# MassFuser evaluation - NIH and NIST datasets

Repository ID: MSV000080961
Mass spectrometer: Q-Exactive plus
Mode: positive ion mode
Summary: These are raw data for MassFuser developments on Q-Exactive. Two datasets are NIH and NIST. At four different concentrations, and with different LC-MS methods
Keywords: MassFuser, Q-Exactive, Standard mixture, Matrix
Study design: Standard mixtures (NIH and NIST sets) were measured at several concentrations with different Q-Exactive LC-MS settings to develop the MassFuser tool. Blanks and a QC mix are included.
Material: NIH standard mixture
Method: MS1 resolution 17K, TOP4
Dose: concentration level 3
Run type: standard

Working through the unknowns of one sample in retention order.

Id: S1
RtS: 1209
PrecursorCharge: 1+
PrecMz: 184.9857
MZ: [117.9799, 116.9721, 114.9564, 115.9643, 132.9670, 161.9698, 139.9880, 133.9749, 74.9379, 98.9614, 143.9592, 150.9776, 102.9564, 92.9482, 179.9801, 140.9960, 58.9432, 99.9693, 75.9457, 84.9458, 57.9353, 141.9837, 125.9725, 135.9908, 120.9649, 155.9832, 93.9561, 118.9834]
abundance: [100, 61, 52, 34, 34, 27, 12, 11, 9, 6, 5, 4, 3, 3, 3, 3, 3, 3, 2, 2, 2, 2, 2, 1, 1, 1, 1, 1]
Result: Reads as inorganic or metal-containing ion. (p = 0.80)

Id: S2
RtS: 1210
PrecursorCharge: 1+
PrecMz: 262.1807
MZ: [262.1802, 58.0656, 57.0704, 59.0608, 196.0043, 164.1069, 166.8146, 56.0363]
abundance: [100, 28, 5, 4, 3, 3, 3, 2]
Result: Composition C16H24NO2+; not identified further. This scan alone may not settle the call. (p = 0.90).
Ranked candidates for C16H25NO3 [M+H-H2O]+: Axomadol, COc1cccc(C2(O)CC(O)CCC2CN(C)C)c1: 0.30; none of these: 0.70

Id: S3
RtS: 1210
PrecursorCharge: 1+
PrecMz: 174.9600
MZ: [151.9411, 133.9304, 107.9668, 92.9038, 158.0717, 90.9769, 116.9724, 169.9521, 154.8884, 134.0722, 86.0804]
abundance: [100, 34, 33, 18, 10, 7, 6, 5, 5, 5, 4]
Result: Reads as inorganic or metal-containing ion. (p = 0.80)

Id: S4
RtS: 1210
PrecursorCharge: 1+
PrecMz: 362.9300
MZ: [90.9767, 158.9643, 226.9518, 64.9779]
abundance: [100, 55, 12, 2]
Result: Probably not a sample metabolite as such: salt cluster ion, C2H9O10SNa6+. (p = 0.97)

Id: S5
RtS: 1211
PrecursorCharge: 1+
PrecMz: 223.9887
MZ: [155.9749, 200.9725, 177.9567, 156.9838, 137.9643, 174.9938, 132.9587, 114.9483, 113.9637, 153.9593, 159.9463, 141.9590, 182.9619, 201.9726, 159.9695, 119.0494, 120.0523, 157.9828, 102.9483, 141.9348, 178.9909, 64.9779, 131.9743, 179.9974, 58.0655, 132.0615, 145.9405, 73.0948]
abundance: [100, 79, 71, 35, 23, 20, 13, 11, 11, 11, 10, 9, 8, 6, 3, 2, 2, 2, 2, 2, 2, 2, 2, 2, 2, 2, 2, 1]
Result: Reads as inorganic or metal-containing ion. (p = 0.80)

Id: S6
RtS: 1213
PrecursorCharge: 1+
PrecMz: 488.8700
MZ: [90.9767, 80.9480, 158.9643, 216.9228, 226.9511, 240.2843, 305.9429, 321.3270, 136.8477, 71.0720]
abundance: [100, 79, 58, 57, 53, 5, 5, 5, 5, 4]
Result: Reads as inorganic or metal-containing ion. (p = 0.80)

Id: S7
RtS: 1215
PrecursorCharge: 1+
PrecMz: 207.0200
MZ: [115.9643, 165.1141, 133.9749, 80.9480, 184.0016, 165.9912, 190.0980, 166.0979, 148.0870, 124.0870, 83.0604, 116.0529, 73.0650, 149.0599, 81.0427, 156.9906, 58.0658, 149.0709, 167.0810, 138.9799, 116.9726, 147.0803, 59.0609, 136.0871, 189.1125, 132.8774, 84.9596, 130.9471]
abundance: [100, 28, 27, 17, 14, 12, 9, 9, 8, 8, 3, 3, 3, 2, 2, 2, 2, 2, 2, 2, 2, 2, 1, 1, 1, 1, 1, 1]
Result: No confident match or formula.

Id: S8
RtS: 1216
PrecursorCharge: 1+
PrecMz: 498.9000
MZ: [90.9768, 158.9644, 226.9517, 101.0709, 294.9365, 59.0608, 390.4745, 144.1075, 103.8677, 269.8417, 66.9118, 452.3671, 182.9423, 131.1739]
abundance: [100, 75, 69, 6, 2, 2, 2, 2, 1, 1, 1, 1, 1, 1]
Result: Probably not a sample metabolite as such: salt cluster ion, C7H3O10F6Na6+. (p = 0.96)
